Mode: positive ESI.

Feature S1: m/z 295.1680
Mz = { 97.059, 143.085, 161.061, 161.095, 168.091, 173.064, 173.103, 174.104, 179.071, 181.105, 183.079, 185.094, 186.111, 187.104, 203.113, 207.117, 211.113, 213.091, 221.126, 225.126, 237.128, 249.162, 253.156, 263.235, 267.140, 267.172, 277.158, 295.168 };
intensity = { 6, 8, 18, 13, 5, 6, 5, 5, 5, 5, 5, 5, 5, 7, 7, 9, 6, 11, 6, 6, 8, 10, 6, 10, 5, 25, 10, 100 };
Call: Tentative composition C20H23O2+. Confidence 0.84. tR 402 s.
Peak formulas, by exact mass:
- m/z 143.085 C11H11+
- m/z 161.061 C10H9O2+
- m/z 161.095 C11H13O+
- m/z 183.079 C13H11O+
- m/z 185.094 C13H13O+
- m/z 207.117 C16H15+ loss of C4H8O2
- m/z 211.113 C15H15O+ loss of C5H8O
- m/z 213.091 C14H13O2+ loss of C6H10
- m/z 225.126 C16H17O+ loss of C4H6O
- m/z 237.128 C17H17O+ loss of C3H6O
- m/z 249.162 C19H21+ loss of CH2O2
- m/z 253.156 C18H21O+ loss of C2H2O
- m/z 267.140 C18H19O2+ loss of C2H4
- m/z 267.172 C19H23O+ loss of CO
- m/z 277.158 C20H21O+ loss of H2O
- m/z 295.168 C20H23O2+ (precursor)

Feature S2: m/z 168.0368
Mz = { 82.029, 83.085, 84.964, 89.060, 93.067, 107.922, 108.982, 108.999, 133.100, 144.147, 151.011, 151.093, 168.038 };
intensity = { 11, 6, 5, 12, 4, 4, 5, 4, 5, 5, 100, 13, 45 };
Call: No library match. Tentative formulas, best first: C4H7N3NaO3+ 0.10. Neutral losses: NH3 to 151.011. tR 410 s.

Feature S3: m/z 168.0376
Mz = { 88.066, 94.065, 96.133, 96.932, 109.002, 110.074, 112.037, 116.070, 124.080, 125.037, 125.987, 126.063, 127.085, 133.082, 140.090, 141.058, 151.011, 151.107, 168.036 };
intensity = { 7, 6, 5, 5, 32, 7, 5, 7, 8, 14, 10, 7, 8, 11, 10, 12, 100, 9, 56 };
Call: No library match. Tentative formulas, best first: C4H7N3NaO3+ 0.10. Neutral losses: NH3 to 151.011. tR 413 s.

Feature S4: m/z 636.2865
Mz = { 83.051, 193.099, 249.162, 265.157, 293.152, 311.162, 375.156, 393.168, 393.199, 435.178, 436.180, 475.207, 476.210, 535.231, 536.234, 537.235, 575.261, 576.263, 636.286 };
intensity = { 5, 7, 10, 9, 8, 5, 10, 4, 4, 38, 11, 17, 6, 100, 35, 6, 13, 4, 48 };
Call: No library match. Tentative formulas, best first: C28H46NO15+ 0.25. tR 416 s.

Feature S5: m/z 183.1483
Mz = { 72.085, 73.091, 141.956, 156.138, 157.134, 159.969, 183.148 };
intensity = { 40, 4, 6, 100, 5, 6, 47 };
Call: Likely formula C10H18N2O ([M+H]+, ion C10H19N2O+). A better scan would help confirm this. Confidence 0.92. tR 416 s.
Possible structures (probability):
- N-(1-cyano-2-methylpropyl)-3-methylbutanamide, CC(C)CC(=O)NC(C#N)C(C)C as [M+H]+ 7%
- Valrocemide, CCCC(CCC)C(=O)NCC(N)=O as [M+H-H2O]+ 4%
- N-(1-cyano-2-methylpropyl)-2,2-dimethylpropanamide, CC(C)C(C#N)NC(=O)C(C)(C)C as [M+H]+ 3%
- not listed 86%
Peak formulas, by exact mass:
- m/z 156.138 C9H18NO+ loss of HCN
- m/z 157.134 C8H17N2O+ loss of C2H2
- m/z 183.148 C10H19N2O+ (precursor)

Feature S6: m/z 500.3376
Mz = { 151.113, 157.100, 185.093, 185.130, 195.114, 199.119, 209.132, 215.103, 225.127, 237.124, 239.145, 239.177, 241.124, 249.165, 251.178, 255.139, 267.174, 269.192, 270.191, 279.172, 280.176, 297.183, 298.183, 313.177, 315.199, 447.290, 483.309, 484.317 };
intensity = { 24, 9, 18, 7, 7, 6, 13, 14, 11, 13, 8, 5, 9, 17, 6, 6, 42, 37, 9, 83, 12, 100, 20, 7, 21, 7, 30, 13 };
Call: Tentative composition C30H46NO5+. A better scan would help confirm this. Confidence 0.86. tR 418 s.
Peak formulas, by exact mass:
- m/z 151.113 C10H15O+
- m/z 157.100 C12H13+
- m/z 185.130 C14H17+
- m/z 195.114 C15H15+
- m/z 209.132 C16H17+
- m/z 225.127 C16H17O+
- m/z 239.145 C17H19O+
- m/z 239.177 C18H23+
- m/z 241.124 C16H17O2+
- m/z 249.165 C19H21+
- m/z 251.178 C19H23+
- m/z 255.139 C17H19O2+
- m/z 267.174 C19H23O+
- m/z 269.192 C19H25O+
- m/z 279.172 C20H23O+
- m/z 297.183 C20H25O2+
- m/z 298.183 C19H24NO2+
- m/z 313.177 C20H25O3+
- m/z 447.290 C30H39O3+ loss of 2 H2O + NH3
- m/z 483.309 C30H43O5+ loss of NH3

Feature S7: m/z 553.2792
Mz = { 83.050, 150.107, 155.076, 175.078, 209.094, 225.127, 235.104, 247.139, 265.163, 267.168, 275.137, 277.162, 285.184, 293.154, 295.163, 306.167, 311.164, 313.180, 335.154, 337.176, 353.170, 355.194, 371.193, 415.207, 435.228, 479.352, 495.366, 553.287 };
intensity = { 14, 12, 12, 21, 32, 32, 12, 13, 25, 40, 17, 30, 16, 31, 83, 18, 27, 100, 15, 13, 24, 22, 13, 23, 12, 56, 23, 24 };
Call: Tentative composition C32H41O8+. Confidence 0.60. tR 420 s.
Peak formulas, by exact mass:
- m/z 83.050 C5H7O+
- m/z 209.094 C15H13O+
- m/z 225.127 C16H17O+
- m/z 265.163 C12H25O6+
- m/z 277.162 C13H25O6+
- m/z 285.184 C19H25O2+
- m/z 293.154 C20H21O2+
- m/z 311.164 C20H23O3+
- m/z 313.180 C20H25O3+
- m/z 337.176 C22H25O3+
- m/z 353.170 C22H25O4+
- m/z 415.207 C24H31O6+
- m/z 435.228 C31H31O2+

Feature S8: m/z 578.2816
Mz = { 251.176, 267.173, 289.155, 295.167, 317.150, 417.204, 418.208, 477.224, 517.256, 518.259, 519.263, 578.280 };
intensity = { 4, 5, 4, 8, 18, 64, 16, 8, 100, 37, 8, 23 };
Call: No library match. Tentative formulas, best first: C26H44NO13+ 0.27. tR 428 s.

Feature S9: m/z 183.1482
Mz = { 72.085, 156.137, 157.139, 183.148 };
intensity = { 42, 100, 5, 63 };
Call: Likely formula C10H18N2O ([M+H]+, ion C10H19N2O+). A better scan would help confirm this. Confidence 0.92. tR 432 s.
Possible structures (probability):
- N-(1-cyano-2-methylpropyl)-3-methylbutanamide, CC(C)CC(=O)NC(C#N)C(C)C as [M+H]+ 7%
- Valrocemide, CCCC(CCC)C(=O)NCC(N)=O as [M+H-H2O]+ 4%
- N-(1-cyano-2-methylpropyl)-2,2-dimethylpropanamide, CC(C)C(C#N)NC(=O)C(C)(C)C as [M+H]+ 3%
- not listed 86%
Peak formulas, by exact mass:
- m/z 156.137 C9H18NO+ loss of HCN
- m/z 183.148 C10H19N2O+ (precursor)

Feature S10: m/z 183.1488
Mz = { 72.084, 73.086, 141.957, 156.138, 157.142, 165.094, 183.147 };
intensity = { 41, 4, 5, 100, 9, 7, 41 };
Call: Likely formula C10H18N2O ([M+H]+, ion C10H19N2O+). A better scan would help confirm this. Confidence 0.92. tR 433 s.
Possible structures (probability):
- N-(1-cyano-2-methylpropyl)-3-methylbutanamide, CC(C)CC(=O)NC(C#N)C(C)C as [M+H]+ 7%
- Valrocemide, CCCC(CCC)C(=O)NCC(N)=O as [M+H-H2O]+ 4%
- N-(1-cyano-2-methylpropyl)-2,2-dimethylpropanamide, CC(C)C(C#N)NC(=O)C(C)(C)C as [M+H]+ 3%
- not listed 86%
Peak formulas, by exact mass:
- m/z 156.138 C9H18NO+ loss of HCN
- m/z 183.147 C10H19N2O+ (precursor)

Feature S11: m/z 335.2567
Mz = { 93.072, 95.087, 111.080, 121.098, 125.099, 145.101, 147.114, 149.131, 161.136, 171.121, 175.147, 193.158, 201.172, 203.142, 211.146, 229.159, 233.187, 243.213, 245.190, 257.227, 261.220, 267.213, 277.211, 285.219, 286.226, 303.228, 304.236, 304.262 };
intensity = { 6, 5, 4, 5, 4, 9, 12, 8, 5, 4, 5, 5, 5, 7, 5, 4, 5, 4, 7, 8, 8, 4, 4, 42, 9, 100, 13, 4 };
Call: Tentative composition C21H35O3+. Confidence 0.58. tR 433 s.
Peak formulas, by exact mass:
- m/z 95.087 C7H11+
- m/z 111.080 C7H11O+
- m/z 145.101 C11H13+
- m/z 149.131 C11H17+
- m/z 175.147 C13H19+
- m/z 193.158 C13H21O+
- m/z 203.142 C14H19O+
- m/z 233.187 C16H25O+
- m/z 245.190 C17H25O+ loss of C4H10O2
- m/z 257.227 C19H29+ loss of C2H6O3
- m/z 261.220 C18H29O+ loss of C3H6O2
- m/z 267.213 C20H27+ loss of CH8O3
- m/z 285.219 C20H29O+ loss of CH6O2
- m/z 303.228 C20H31O2+ loss of CH4O

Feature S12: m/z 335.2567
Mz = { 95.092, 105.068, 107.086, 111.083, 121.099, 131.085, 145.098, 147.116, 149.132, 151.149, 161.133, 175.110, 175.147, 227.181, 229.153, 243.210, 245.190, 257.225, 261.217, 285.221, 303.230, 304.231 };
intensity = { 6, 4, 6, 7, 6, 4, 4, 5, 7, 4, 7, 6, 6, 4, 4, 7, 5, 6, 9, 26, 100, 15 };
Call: Tentative composition C21H35O3+. Confidence 0.58. tR 434 s.
Peak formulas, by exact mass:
- m/z 105.068 C8H9+
- m/z 107.086 C8H11+
- m/z 121.099 C9H13+
- m/z 131.085 C10H11+
- m/z 147.116 C11H15+
- m/z 149.132 C11H17+
- m/z 151.149 C11H19+
- m/z 161.133 C12H17+
- m/z 175.110 C12H15O+
- m/z 175.147 C13H19+
- m/z 243.210 C18H27+ loss of C3H8O3
- m/z 245.190 C17H25O+ loss of C4H10O2
- m/z 257.225 C19H29+ loss of C2H6O3
- m/z 285.221 C20H29O+ loss of CH6O2
- m/z 303.230 C20H31O2+ loss of CH4O

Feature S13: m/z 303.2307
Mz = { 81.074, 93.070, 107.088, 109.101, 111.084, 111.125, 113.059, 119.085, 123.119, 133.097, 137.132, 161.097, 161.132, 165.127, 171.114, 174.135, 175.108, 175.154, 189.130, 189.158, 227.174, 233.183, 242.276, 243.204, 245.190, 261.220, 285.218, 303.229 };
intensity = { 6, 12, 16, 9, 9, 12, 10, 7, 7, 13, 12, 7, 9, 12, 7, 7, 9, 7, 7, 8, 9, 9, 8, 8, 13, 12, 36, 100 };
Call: Composition C20H31O2+; not identified further. tR 437 s.

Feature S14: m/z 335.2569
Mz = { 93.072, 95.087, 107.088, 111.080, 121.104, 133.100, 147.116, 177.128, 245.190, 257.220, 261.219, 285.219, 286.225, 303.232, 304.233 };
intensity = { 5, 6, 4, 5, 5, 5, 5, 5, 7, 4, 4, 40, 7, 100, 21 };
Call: Tentative composition C21H35O3+. Confidence 0.58. tR 438 s.
Peak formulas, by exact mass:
- m/z 93.072 C7H9+
- m/z 95.087 C7H11+
- m/z 111.080 C7H11O+
- m/z 133.100 C10H13+
- m/z 147.116 C11H15+
- m/z 177.128 C12H17O+
- m/z 245.190 C17H25O+ loss of C4H10O2
- m/z 261.219 C18H29O+ loss of C3H6O2
- m/z 285.219 C20H29O+ loss of CH6O2
- m/z 303.232 C20H31O2+ loss of CH4O

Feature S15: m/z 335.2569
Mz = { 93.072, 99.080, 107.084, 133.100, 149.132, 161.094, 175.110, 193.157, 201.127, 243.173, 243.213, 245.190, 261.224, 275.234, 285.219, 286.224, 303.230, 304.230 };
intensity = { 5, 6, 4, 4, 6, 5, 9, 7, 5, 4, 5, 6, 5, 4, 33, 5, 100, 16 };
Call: Tentative composition C21H35O3+. Confidence 0.58. tR 439 s.
Peak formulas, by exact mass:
- m/z 99.080 C6H11O+
- m/z 107.084 C8H11+
- m/z 133.100 C10H13+
- m/z 149.132 C11H17+
- m/z 161.094 C11H13O+
- m/z 175.110 C12H15O+
- m/z 193.157 C13H21O+
- m/z 245.190 C17H25O+ loss of C4H10O2
- m/z 261.224 C18H29O+ loss of C3H6O2
- m/z 275.234 C19H31O+ loss of C2H4O2
- m/z 285.219 C20H29O+ loss of CH6O2
- m/z 303.230 C20H31O2+ loss of CH4O

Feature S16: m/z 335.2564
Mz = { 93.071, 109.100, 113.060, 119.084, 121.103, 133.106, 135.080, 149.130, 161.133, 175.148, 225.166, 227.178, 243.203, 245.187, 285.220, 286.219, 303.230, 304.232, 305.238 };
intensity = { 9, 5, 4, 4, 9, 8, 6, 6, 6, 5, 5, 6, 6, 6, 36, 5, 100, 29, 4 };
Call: Tentative composition C21H35O3+. Confidence 0.58. tR 439 s.
Peak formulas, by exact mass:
- m/z 93.071 C7H9+
- m/z 109.100 C8H13+
- m/z 113.060 C6H9O2+
- m/z 119.084 C9H11+
- m/z 135.080 C9H11O+
- m/z 161.133 C12H17+
- m/z 175.148 C13H19+
- m/z 245.187 C17H25O+ loss of C4H10O2
- m/z 285.220 C20H29O+ loss of CH6O2
- m/z 303.230 C20H31O2+ loss of CH4O

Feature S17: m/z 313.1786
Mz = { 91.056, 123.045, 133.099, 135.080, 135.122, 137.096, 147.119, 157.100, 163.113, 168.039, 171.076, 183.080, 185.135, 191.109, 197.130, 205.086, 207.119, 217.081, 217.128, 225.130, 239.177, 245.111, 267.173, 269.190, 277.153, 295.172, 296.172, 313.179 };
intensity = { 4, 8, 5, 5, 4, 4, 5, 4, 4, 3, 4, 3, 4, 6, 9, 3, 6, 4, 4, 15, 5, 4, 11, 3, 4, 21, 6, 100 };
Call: Likely formula C20H24O3 ([M+H]+, ion C20H25O3+). Confidence 0.78. tR 441 s.
Peak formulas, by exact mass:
- m/z 123.045 C7H7O2+
- m/z 133.099 C10H13+
- m/z 135.080 C9H11O+
- m/z 137.096 C9H13O+
- m/z 157.100 C12H13+
- m/z 163.113 C11H15O+
- m/z 183.080 C13H11O+
- m/z 205.086 C12H13O3+
- m/z 207.119 C16H15+
- m/z 225.130 C16H17O+ loss of C4H8O2
- m/z 239.177 C18H23+ loss of C2H2O3
- m/z 267.173 C19H23O+ loss of CH2O2
- m/z 269.190 C19H25O+ loss of CO2
- m/z 295.172 C20H23O2+ loss of H2O
- m/z 313.179 C20H25O3+ (precursor)

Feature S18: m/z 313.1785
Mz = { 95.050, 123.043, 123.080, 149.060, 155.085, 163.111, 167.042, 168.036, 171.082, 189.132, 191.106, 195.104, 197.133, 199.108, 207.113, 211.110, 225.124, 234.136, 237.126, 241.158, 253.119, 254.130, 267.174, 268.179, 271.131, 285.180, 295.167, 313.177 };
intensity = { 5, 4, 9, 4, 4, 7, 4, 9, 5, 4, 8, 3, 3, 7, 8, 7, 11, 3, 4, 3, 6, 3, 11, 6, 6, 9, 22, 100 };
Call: Tentative composition C20H25O3+. Confidence 0.90. tR 442 s.
Peak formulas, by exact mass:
- m/z 95.050 C6H7O+
- m/z 123.043 C7H7O2+
- m/z 123.080 C8H11O+
- m/z 149.060 C9H9O2+
- m/z 155.085 C12H11+
- m/z 163.111 C11H15O+
- m/z 171.082 C12H11O+
- m/z 191.106 C12H15O2+
- m/z 195.104 C11H15O3+
- m/z 197.133 C15H17+
- m/z 211.110 C15H15O+
- m/z 237.126 C17H17O+ loss of C3H8O2
- m/z 241.158 C17H21O+ loss of C3H4O2
- m/z 253.119 C17H17O2+ loss of C3H8O
- m/z 267.174 C19H23O+ loss of CH2O2
- m/z 271.131 C17H19O3+ loss of C3H6
- m/z 295.167 C20H23O2+ loss of H2O
- m/z 313.177 C20H25O3+ (precursor)

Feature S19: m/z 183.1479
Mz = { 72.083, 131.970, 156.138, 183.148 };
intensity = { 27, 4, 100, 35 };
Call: Likely formula C10H18N2O ([M+H]+, ion C10H19N2O+). A better scan would help confirm this. Confidence 0.92. tR 442 s.
Possible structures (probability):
- N-(1-cyano-2-methylpropyl)-3-methylbutanamide, CC(C)CC(=O)NC(C#N)C(C)C as [M+H]+ 7%
- Valrocemide, CCCC(CCC)C(=O)NCC(N)=O as [M+H-H2O]+ 4%
- N-(1-cyano-2-methylpropyl)-2,2-dimethylpropanamide, CC(C)C(C#N)NC(=O)C(C)(C)C as [M+H]+ 3%
- not listed 86%
Peak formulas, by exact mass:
- m/z 156.138 C9H18NO+ loss of HCN
- m/z 183.148 C10H19N2O+ (precursor)

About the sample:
Species: Euphorbia segetalis
MS platform: Maxis II q-TOF
Study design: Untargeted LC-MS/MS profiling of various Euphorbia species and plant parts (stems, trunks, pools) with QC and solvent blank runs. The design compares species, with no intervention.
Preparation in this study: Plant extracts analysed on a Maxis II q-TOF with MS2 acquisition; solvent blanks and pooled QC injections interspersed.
Material: stem
Project: Various plant parts
Accession: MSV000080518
